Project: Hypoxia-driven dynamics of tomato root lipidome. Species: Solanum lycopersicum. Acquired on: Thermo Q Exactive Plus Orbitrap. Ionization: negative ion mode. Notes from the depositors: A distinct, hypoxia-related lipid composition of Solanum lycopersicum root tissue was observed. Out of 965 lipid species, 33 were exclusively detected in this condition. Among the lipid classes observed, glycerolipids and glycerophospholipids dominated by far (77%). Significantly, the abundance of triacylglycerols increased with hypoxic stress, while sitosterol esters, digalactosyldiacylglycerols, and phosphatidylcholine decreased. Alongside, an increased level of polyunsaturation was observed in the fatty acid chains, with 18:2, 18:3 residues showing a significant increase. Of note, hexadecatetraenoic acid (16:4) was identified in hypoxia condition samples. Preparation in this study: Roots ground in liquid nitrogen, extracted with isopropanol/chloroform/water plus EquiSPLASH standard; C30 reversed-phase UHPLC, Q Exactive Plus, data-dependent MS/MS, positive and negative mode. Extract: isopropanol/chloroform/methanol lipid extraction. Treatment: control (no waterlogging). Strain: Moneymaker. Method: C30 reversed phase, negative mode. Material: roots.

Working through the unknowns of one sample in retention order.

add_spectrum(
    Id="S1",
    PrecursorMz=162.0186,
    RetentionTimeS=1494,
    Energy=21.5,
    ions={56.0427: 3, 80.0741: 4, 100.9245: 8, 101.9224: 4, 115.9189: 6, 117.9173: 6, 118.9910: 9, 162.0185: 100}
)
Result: Likely inorganic or metal-containing ion.

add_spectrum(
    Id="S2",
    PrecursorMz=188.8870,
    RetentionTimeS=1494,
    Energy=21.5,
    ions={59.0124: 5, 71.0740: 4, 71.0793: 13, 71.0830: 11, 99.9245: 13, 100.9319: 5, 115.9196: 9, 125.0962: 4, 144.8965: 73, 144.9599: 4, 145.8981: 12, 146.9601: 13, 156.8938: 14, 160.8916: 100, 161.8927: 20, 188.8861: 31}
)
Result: Likely inorganic or metal-containing ion.

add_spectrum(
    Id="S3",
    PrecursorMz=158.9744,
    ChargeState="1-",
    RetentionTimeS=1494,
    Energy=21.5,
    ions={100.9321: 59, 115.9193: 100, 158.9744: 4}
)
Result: Likely inorganic or metal-containing ion.

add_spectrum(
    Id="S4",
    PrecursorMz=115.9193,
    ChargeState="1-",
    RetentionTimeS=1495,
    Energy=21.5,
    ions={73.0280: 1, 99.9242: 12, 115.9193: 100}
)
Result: Likely inorganic or metal-containing ion. A better scan would help confirm this.

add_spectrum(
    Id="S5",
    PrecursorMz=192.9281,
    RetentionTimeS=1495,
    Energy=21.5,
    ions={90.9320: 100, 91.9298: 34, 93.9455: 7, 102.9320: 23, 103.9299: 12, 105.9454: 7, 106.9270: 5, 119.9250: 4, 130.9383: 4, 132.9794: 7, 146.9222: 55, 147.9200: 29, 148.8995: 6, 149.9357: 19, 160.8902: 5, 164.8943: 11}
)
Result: Likely inorganic or metal-containing ion.

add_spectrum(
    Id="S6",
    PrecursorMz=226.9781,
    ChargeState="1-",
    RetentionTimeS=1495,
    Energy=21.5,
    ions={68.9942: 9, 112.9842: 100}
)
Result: Likely inorganic or metal-containing ion. A better scan would help confirm this.

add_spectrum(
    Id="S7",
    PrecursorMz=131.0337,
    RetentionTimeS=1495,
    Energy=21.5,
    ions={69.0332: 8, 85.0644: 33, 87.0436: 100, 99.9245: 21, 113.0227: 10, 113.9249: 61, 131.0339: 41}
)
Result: Losses from the precursor: H2O to 113.0227, CO2 to 87.0436. No confident formula. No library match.

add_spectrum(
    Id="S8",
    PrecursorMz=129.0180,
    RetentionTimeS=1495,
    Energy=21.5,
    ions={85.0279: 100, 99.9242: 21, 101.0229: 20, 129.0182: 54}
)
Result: Likely inorganic or metal-containing ion. A better scan would help confirm this. The spectrum may be mixed.

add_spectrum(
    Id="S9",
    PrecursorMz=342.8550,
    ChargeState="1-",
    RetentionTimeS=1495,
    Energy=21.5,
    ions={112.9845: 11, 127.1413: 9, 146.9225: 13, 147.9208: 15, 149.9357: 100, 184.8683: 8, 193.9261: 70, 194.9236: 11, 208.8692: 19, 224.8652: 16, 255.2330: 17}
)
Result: Likely inorganic or metal-containing ion.

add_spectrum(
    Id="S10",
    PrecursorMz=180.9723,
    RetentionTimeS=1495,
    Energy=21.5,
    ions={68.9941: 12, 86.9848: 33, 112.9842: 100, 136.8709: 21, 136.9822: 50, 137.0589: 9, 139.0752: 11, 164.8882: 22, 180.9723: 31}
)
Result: Likely inorganic or metal-containing ion.

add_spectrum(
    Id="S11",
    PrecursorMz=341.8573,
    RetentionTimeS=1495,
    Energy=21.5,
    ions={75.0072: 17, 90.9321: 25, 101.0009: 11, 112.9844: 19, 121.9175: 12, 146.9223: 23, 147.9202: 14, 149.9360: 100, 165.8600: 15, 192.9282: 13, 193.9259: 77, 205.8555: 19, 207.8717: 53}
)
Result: Likely inorganic or metal-containing ion.

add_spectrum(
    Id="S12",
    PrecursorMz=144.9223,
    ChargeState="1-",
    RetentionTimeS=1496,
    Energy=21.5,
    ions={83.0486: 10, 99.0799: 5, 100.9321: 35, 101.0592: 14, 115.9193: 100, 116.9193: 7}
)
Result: Likely inorganic or metal-containing ion.

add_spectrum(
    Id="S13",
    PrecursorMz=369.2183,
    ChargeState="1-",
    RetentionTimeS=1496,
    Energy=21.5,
    ions={71.0069: 6, 117.1010: 7, 165.0127: 6, 233.1657: (63, "C14H21N2O-"), 239.8604: 7, 295.1818: (100, "C19H23N2O- (C3H6O2 lost)")}
)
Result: Tentative composition C22H29N2O3-.

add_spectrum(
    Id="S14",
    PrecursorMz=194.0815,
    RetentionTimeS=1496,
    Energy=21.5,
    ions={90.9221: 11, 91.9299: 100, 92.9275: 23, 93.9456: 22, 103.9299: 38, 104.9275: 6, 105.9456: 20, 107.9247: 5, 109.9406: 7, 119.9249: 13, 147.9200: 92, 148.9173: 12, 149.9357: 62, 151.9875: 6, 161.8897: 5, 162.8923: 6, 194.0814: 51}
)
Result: Likely inorganic or metal-containing ion. The spectrum may be mixed.

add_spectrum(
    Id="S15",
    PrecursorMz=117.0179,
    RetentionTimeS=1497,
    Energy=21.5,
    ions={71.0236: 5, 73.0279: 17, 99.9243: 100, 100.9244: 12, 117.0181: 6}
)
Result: Likely inorganic or metal-containing ion. The spectrum may be mixed.

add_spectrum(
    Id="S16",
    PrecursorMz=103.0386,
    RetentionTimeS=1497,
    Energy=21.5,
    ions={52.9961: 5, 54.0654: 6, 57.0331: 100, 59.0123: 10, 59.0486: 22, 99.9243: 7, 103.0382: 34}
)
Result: Losses from the precursor: CO2 to 59.0486, CH2O2 to 57.0331. No confident formula. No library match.

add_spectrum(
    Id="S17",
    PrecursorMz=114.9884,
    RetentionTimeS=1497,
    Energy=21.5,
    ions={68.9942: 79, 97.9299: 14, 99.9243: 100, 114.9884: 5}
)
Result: Likely inorganic or metal-containing ion. A better scan would help confirm this. The spectrum may be mixed.

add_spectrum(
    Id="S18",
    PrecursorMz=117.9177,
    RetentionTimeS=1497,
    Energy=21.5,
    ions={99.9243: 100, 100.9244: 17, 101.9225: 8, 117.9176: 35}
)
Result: Likely inorganic or metal-containing ion. A better scan would help confirm this. The spectrum may be mixed.

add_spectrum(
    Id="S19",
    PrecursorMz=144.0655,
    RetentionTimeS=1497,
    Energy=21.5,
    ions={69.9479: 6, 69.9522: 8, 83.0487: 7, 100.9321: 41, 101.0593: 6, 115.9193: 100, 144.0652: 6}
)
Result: Likely inorganic or metal-containing ion.

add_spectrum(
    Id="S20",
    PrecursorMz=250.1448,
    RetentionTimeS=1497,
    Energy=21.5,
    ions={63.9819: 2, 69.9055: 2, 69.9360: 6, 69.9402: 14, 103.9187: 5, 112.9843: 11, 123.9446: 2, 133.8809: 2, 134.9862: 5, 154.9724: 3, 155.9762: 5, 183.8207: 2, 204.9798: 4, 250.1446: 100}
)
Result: Likely inorganic or metal-containing ion. A better scan would help confirm this. The spectrum may be mixed.

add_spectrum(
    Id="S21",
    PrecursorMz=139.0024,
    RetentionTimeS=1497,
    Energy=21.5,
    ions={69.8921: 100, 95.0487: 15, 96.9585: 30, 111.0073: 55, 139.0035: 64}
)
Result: Likely inorganic or metal-containing ion. A better scan would help confirm this. The spectrum may be mixed.

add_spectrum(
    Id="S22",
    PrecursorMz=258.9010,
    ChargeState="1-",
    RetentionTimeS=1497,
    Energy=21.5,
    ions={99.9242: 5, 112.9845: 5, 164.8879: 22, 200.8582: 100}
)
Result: Likely inorganic or metal-containing ion. A better scan would help confirm this.
